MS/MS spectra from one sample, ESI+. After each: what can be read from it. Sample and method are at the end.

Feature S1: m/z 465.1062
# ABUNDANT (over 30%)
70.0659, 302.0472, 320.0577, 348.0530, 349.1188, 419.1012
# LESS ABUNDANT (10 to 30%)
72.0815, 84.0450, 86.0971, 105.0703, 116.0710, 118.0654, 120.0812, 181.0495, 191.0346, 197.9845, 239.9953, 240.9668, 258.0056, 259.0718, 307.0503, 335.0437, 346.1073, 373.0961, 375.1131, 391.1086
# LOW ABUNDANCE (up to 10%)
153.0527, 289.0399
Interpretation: Losses from the precursor: CH2O2 to 419.1012. Low-mass fragments fit 120.0812 C8H10N+, 118.0654 C8H8N+, 116.0710 C5H10NO2+, 105.0703 C8H9+, 86.0971 C5H12N+, 84.0450 C4H6NO+, 72.0815 C4H10N+. Often a marker: 120.0812 (phenylalanine immonium), 86.0971 (leucine or isoleucine immonium), 84.0450 (glutamate or glutamine fragment); isomers are possible. No confident formula. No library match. It comes off at 15.6 min.

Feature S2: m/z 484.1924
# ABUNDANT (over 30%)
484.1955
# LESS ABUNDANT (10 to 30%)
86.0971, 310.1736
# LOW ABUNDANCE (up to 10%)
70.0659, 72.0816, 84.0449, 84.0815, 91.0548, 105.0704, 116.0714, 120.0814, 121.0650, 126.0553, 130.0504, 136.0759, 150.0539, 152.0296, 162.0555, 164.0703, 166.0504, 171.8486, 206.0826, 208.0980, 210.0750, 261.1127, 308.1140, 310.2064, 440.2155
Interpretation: Low-mass fragments fit 136.0759 C8H10NO+, 130.0504 C5H8NO3+, 126.0553 C6H8NO2+, 121.0650 C8H9O+, 120.0814 C8H10N+, 116.0714 C5H10NO2+, 105.0704 C8H9+, 91.0548 C7H7+, 86.0971 C5H12N+, 84.0449 C4H6NO+. Often a marker: 136.0759 (tyrosine immonium), 120.0814 (phenylalanine immonium), 86.0971 (leucine or isoleucine immonium); isomers are possible. No confident formula. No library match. It comes off at 15.6 min.

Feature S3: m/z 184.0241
# ABUNDANT (over 30%)
156.0292 [C6H6NO4+ (loss of CO)], 184.0242 [C7H6NO5+ precursor]
# LESS ABUNDANT (10 to 30%)
110.0241 [C5H4NO2+ (loss of C2H2O3)]
# LOW ABUNDANCE (up to 10%)
72.0813, 72.9377, 82.0656, 83.0862, 84.0449, 84.9602, 86.0968, 90.9482, 96.0448, 104.9639, 110.0604, 113.9640, 115.9646, 118.9676, 125.0236, 128.0344 [C5H6NO3+ (loss of C2O2)], 131.9745, 133.9749, 138.0551, 138.0915, 141.9837, 142.1591, 156.0806, 156.1018, 161.0123
Interpretation: Ion formula probably C7H6NO5+. This spectrum alone may not be enough to confirm it. It comes off at 15.6 min.
Structure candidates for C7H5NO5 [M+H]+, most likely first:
Chelidamic acid, O=C(O)c1cc(=O)cc(C(=O)O)[nH]1 (17%)
6-formyloxy-4-oxo-1H-pyridine-2-carboxylic acid, O=COc1cc(=O)cc(C(=O)O)[nH]1 (3%)
Enaminomycin A, NC1=C(C(=O)O)C(=O)C2OC2C1=O (3%)
none of these (77%)

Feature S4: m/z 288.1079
# ABUNDANT (over 30%)
72.0815 [C4H10N+], 86.0970 [C5H12N+], 105.0703 [C8H9+], 185.0084 [C7H5O6+], 225.0954, 243.1057
# LESS ABUNDANT (10 to 30%)
87.1003, 91.0549 [C7H7+], 97.0290 [C5H5O2+], 97.1017 [C7H13+], 113.9642, 118.0866 [C5H12NO2+], 129.0184 [C5H5O4+], 138.0190 [C6H4NO3+], 139.0223, 139.0726, 174.0401 [C6H8NO5+], 175.0434, 207.0854, 261.1165
# LOW ABUNDANCE (up to 10%)
70.0740, 90.9482, 98.0606 [C5H8NO+], 127.0399 [C6H7O3+], 141.0184 [C6H5O4+], 151.0223, 156.0294 [C6H6NO4+], 215.1102
Interpretation: Ion formula probably C12H18NO7+. It comes off at 15.6 min.

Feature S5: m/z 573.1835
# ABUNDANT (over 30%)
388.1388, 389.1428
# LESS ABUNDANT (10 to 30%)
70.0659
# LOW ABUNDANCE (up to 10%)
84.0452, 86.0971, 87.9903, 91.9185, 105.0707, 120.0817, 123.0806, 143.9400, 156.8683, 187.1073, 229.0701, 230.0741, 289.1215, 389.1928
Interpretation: Low-mass fragments fit 105.0707 C8H9+, 86.0971 C5H12N+. No confident formula. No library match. It comes off at 15.6 min.

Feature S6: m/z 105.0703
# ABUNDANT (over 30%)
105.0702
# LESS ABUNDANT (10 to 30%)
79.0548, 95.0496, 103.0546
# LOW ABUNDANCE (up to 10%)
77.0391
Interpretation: The ion is C8H9+. It comes off at 15.6 min.

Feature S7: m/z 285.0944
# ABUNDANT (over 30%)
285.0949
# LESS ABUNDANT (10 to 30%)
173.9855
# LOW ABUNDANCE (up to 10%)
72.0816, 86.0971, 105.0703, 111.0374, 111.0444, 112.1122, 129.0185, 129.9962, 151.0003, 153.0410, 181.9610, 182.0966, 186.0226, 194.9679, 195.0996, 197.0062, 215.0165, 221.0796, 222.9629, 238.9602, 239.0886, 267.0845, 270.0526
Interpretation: Losses from the precursor: CH2O2 to 239.0886. Low-mass fragments fit 129.0185 C5H5O4+, 111.0444 C6H7O2+, 105.0703 C8H9+. No confident formula. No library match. It comes off at 15.7 min.

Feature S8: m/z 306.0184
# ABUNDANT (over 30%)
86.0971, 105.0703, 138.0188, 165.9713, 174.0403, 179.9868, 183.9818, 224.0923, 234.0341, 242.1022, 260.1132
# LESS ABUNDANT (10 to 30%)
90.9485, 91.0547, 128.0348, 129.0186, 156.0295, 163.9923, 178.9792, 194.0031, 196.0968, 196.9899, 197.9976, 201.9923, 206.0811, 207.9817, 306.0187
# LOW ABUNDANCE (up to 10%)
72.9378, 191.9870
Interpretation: Low-mass fragments fit 105.0703 C8H9+, 91.0547 C7H7+, 86.0971 C5H12N+. Often a marker: 86.0971 (leucine or isoleucine immonium); isomers are possible. No confident formula. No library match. It comes off at 15.7 min.

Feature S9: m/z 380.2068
# ABUNDANT (over 30%)
123.0807 [C8H11O+], 138.0187 [C6H4NO3+], 156.0292 [C6H6NO4+], 234.1124 [C13H16NO3+], 256.1179 [C12H18NO5+], 334.2010 [C19H28NO4+ (loss of CH2O2)], 380.2086 [C20H30NO6+ precursor]
# LESS ABUNDANT (10 to 30%)
81.0341 [C5H5O+], 93.0705 [C7H9+], 95.0861 [C7H11+], 137.0598 [C8H9O2+], 152.1070 [C9H14NO+], 218.1177 [C13H16NO2+], 238.1069 [C12H16NO4+], 266.1026 [C13H16NO5+], 284.1131 [C13H18NO6+ (loss of C7H12)], 362.1982 [C20H28NO5+ (loss of H2O)]
# LOW ABUNDANCE (up to 10%)
88.0399 [C3H6NO2+], 112.0397 [C5H6NO2+], 135.0807 [C9H11O+], 140.0342 [C6H6NO3+], 154.0500 [C7H8NO3+], 170.0447 [C7H8NO4+], 179.0704 [C10H11O3+], 202.1072 [C9H16NO4+], 212.1281 [C11H18NO3+], 236.1289 [C13H18NO3+], 362.1584
Interpretation: Tentatively Homoharzianic acid, CCCC=CC=CC(O)=C1C(=O)C(CC(O)(C(=O)O)C(C)CC)N(C)C1=O (C20H29NO6, [M+H]+). It comes off at 15.8 min.
Structure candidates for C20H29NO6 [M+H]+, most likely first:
Homoharzianic acid, CCCC=CC=CC(O)=C1C(=O)C(CC(O)(C(=O)O)C(C)CC)N(C)C1=O (56%)
none of these (44%)

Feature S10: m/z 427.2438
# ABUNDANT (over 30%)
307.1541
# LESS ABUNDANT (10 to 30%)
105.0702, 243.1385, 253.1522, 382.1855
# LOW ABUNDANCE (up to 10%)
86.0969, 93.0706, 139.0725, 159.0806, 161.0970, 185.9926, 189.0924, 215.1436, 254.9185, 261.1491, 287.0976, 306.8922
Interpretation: Losses from the precursor: C2H7N to 382.1855. Low-mass fragments fit 105.0702 C8H9+. No confident formula. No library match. It comes off at 15.8 min.

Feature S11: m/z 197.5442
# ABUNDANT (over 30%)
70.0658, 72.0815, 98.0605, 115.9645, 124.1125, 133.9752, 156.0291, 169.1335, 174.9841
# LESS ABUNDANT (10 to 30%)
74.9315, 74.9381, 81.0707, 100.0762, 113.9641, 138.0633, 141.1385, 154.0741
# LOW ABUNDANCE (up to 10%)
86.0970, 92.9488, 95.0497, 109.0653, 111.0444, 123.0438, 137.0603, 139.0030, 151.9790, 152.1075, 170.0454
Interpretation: No confident formula. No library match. It comes off at 15.8 min.

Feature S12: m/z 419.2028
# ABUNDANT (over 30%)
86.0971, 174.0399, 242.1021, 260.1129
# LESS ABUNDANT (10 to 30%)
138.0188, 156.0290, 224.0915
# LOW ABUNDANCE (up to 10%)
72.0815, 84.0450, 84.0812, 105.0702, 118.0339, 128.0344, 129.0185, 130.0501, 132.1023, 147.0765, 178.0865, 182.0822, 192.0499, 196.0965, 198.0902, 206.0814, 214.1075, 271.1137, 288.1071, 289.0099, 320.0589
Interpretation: Low-mass fragments fit 132.1023 C6H14NO2+, 128.0344 C5H6NO3+, 86.0971 C5H12N+. Often a marker: 86.0971 (leucine or isoleucine immonium); isomers are possible. No confident formula. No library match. It comes off at 15.8 min.

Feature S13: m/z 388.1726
# ABUNDANT (over 30%)
310.0897, 326.1728 [C18H25NNaO3+ (loss of CH2O3)], 388.1735 [C19H27NNaO6+ precursor]
# LESS ABUNDANT (10 to 30%)
70.0658 [C4H8N+], 105.0703 [C8H9+], 248.0896 [C11H15NNaO4+], 370.1626 [C19H25NNaO5+ (loss of H2O)]
# LOW ABUNDANCE (up to 10%)
72.0817 [C4H10N+], 81.0340, 86.0972 [C5H12N+], 106.0740, 116.0709 [C5H10NO2+], 138.0190, 205.0836 [C10H14NaO3+], 215.0690 [C11H12NaO3+], 220.2279, 224.0898 [C9H15NNaO4+], 240.1043, 256.0949 [C13H15NNaO3+], 264.0845 [C11H15NNaO5+], 269.1785, 292.0793 [C12H15NNaO6+ (loss of C7H12)], 342.1668, 352.1523
Interpretation: C19H27NNaO6+; most likely C19H27NO6 as [M+Na]+. No structure assigned. It comes off at 15.9 min.
Structure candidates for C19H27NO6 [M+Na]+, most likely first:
Harzianic acid, CCCC=CC=CC(O)=C1C(=O)C(CC(O)(C(=O)O)C(C)C)N(C)C1=O (44%)
CCCC=CC=CC(O)=C1C(=O)NC(CC(O)(C(=O)O)C(C)CC)C1=O (in silico) (3%)
none of these (53%)

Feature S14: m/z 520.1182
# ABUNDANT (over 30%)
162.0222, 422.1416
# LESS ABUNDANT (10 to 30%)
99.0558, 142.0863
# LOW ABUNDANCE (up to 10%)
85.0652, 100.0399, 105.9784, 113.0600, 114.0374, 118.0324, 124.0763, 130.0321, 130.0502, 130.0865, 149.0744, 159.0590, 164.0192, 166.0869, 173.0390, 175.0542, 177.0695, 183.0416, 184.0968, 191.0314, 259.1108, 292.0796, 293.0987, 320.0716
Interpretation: Losses from the precursor: H3PO4 to 422.1416. Low-mass fragments fit 142.0863 C7H12NO2+, 124.0763 C7H10NO+, 99.0558 C4H7N2O+. Ranked ion formulas (unconfirmed): C21H27N3NaO7S2+ (100% of fragment height). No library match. It comes off at 15.9 min.

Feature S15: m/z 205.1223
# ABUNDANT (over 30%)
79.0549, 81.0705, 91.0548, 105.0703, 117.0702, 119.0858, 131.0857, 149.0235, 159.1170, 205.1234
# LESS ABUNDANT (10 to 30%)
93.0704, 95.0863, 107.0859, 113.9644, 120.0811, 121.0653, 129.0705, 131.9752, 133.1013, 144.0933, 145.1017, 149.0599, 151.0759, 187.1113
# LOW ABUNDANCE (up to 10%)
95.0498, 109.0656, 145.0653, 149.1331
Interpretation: Losses from the precursor: H2O to 187.1113, CH2O2 to 159.1170, C4H8 to 149.0599, C2H4O2 to 145.1017. Low-mass fragments fit 159.1170 C12H15+, 151.0759 C9H11O2+, 149.1331 C11H17+, 145.1017 C11H13+, 133.1013 C10H13+, 131.0857 C10H11+, 129.0705 C10H9+, 121.0653 C8H9O+, 119.0858 C9H11+, 117.0702 C9H9+, 109.0656 C7H9O+, 107.0859 C8H11+, 105.0703 C8H9+, 95.0863 C7H11+, 95.0498 C6H7O+, 93.0704 C7H9+, 91.0548 C7H7+, 81.0705 C6H9+, 79.0549 C6H7+. Often a marker: 91.0548 (benzyl or tropylium); isomers are possible. No confident formula. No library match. It comes off at 15.9 min.

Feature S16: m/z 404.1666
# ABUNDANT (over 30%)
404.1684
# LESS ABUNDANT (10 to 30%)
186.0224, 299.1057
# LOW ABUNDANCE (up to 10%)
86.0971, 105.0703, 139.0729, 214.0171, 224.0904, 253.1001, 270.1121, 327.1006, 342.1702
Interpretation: Low-mass fragments fit 105.0703 C8H9+, 86.0971 C5H12N+. Often a marker: 86.0971 (leucine or isoleucine immonium); isomers are possible. No confident formula. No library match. It comes off at 15.9 min.

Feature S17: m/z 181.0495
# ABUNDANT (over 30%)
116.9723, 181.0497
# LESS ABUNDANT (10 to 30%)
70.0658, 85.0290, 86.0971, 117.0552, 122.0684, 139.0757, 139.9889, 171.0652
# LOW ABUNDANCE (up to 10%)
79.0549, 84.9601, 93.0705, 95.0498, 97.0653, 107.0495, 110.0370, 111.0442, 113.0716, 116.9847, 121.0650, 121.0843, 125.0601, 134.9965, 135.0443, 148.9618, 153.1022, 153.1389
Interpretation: Low-mass fragments fit 125.0601 C7H9O2+, 121.0650 C8H9O+, 117.0552 C5H9O3+, 111.0442 C6H7O2+, 107.0495 C7H7O+, 97.0653 C6H9O+, 95.0498 C6H7O+, 93.0705 C7H9+, 85.0290 C4H5O2+, 79.0549 C6H7+. No confident formula. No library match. It comes off at 15.9 min.

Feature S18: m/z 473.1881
# ABUNDANT (over 30%)
70.0659 [C4H8N+]
# LESS ABUNDANT (10 to 30%)
269.1132 [C12H17N2O5+], 302.1347 [C12H20N3O6+]
# LOW ABUNDANCE (up to 10%)
82.9585, 84.0451, 102.0558, 127.0872, 130.0502, 144.0663, 148.0605 [C5H10NO4+], 155.0818 [C7H11N2O2+], 205.0819, 223.0824, 263.3218, 284.1252, 312.1223, 326.1355, 368.6720
Interpretation: C19H29N4O10+; most likely C19H28N4O10 as [M+H]+. No structure assigned. It comes off at 15.9 min.
Structure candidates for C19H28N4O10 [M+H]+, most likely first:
CC(=O)NC(CCC(=O)O)C(=O)N1CCCC1C(=O)NC(CCC(=O)O)C(=O)NCC(=O)O (in silico) (14%)
none of these (86%)

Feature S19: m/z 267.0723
# ABUNDANT (over 30%)
153.0408 [C5H5N4O2+], 267.0717 [C10H11N4O5+ precursor]
# LESS ABUNDANT (10 to 30%)
154.0249 [C5H4N3O3+], 177.0547
# LOW ABUNDANCE (up to 10%)
105.0702, 110.0350 [C4H4N3O+], 115.0393 [C5H7O3+], 128.0461, 136.0141, 160.0527, 161.0114, 161.1070, 175.0744, 181.0354, 189.0548, 191.0701, 203.0702, 205.0718, 207.0659, 219.0654, 220.9052, 222.0901, 223.0822 [C9H11N4O3+ (loss of CO2)], 231.0648, 235.1086, 249.0764, 249.1236, 250.0848
Interpretation: Ion formula probably C10H11N4O5+. It comes off at 15.9 min.

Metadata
Study organism: Streptomyces
Mass spectrometer: Q Exactive
Extract: methanol
Genotype: wild type
Title: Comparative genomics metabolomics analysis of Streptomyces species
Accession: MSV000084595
